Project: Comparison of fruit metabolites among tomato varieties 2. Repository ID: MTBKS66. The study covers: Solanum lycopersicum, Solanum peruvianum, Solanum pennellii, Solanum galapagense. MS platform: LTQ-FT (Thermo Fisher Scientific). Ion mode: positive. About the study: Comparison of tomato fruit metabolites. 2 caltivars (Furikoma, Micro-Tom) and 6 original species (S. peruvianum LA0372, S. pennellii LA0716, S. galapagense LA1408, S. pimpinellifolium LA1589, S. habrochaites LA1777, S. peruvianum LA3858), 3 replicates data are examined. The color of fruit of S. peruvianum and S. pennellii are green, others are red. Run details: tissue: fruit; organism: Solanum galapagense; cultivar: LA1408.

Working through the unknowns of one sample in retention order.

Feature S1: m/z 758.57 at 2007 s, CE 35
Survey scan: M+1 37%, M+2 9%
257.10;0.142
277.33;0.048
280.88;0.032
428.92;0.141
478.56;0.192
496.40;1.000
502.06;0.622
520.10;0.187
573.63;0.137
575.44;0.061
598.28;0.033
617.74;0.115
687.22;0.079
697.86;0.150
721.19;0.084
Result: A weak lead: PC 34:2, C42H80NO8P, [M+H]+.

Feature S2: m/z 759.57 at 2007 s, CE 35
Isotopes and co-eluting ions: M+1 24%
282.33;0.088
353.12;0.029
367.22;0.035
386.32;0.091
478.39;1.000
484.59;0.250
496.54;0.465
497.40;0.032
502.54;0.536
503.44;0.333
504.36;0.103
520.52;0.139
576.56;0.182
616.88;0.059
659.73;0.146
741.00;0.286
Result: Ion formula probably C42H81NO8P+.

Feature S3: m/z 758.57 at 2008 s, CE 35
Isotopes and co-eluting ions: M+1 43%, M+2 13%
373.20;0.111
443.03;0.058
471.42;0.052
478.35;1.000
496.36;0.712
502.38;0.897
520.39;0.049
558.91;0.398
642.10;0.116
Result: Ion formula probably C42H81NO8P+. This scan alone may not settle the call.

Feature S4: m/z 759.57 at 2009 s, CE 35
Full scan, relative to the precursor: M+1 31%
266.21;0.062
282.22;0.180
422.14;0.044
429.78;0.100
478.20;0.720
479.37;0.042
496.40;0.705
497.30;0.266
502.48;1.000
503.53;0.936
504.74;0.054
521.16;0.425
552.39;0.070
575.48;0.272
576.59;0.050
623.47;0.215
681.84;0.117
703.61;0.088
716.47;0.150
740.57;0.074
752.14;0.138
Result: Ion formula probably C42H81NO8P+. The selected precursor is its M+1 isotope peak.

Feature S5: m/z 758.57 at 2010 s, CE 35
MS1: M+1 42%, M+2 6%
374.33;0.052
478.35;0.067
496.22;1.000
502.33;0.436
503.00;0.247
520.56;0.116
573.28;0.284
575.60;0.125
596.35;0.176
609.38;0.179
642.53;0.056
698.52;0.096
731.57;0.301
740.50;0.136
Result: Ion formula probably C42H81NO8P+. This scan alone may not settle the call.

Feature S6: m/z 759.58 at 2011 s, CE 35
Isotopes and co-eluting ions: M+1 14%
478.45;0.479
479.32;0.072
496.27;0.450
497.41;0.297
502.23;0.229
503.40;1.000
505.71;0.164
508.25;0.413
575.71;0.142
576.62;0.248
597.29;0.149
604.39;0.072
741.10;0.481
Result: Ion formula probably C42H81NO8P+. The selected precursor is its M+1 isotope peak.

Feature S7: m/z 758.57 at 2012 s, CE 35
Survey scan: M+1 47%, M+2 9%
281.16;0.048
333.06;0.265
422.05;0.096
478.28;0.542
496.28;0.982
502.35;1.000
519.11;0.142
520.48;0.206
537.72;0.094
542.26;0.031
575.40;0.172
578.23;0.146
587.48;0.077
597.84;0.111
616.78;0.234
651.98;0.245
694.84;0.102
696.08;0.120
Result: Ion formula probably C42H81NO8P+. This scan alone may not settle the call.

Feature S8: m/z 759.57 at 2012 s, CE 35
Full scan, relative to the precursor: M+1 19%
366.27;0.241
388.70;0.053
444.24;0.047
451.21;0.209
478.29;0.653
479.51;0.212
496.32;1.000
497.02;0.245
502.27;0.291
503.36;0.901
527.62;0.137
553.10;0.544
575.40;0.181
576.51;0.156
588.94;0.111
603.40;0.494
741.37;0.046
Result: Ion formula probably C42H81NO8P+. The selected precursor is its M+1 isotope peak.

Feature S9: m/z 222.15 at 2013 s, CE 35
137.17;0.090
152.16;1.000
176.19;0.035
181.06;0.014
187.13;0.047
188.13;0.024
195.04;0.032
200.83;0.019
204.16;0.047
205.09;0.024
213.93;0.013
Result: Ion formula probably C13H20NO2+.

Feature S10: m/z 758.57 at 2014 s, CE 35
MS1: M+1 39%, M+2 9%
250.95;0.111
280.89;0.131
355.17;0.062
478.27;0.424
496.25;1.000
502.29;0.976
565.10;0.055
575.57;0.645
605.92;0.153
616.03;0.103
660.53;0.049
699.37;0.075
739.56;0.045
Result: Ion formula probably C42H81NO8P+. This scan alone may not settle the call.

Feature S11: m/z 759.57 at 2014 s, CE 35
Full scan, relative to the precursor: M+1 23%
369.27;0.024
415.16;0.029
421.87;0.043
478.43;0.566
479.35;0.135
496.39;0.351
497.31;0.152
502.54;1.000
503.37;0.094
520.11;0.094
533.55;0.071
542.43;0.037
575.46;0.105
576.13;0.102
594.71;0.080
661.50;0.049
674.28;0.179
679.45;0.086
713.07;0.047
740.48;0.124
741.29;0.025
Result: Ion formula probably C42H81NO8P+. The selected precursor is its M+1 isotope peak.

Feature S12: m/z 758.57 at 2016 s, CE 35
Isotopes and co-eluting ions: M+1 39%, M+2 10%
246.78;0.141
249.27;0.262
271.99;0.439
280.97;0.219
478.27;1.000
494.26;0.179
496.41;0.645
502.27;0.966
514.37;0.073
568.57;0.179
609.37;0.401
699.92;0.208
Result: Ion formula probably C42H81NO8P+. This scan alone may not settle the call.

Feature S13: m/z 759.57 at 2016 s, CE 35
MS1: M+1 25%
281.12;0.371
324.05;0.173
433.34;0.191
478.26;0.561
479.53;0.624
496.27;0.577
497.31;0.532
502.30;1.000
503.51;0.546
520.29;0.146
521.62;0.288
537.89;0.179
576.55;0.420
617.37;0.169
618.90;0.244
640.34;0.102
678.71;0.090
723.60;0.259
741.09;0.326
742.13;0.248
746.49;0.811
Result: Ion formula probably C42H81NO8P+. The selected precursor is its M+1 isotope peak.

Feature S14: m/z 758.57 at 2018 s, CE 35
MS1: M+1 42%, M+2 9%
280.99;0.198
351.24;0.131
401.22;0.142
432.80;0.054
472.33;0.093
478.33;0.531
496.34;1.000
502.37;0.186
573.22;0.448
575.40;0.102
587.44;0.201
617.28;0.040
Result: Ion formula probably C42H81NO8P+. This scan alone may not settle the call.

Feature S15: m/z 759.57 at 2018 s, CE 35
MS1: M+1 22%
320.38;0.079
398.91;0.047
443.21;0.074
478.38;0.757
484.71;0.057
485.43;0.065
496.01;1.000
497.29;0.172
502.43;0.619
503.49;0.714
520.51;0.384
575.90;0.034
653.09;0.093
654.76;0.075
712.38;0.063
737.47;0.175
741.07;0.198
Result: Ion formula probably C42H81NO8P+. The selected precursor is its M+1 isotope peak.
